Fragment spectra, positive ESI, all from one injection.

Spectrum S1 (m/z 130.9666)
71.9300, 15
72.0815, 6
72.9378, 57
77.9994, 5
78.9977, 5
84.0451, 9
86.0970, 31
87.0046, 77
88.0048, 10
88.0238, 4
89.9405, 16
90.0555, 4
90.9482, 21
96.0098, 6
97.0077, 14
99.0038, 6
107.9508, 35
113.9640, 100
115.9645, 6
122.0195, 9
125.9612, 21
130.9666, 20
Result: Reads as iron adduct ion (FeC2H5NO2+). Retention time: 2.0 min.

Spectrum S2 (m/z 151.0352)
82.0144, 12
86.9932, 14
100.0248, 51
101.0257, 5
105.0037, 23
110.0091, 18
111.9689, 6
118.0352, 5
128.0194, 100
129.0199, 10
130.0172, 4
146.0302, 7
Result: Reads as magnesium adduct ion (MgC5H7N2O2+). Retention time: 2.0 min.

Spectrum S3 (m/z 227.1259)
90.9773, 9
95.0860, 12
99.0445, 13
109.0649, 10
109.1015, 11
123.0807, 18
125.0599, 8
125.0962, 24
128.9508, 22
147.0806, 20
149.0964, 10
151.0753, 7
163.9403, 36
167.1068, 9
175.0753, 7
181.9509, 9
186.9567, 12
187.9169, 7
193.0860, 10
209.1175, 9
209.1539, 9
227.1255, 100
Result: Fragments with one fitting formula: 125.0962 C8H13O+. Formula: undetermined. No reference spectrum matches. Retention time: 2.0 min.

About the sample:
Species: Homo sapiens
Mass spectrometer: Q Exactive
Study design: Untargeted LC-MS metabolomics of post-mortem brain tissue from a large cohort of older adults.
Sample: material: brain tissue
Study: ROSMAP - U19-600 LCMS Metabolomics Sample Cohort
Tags: brain
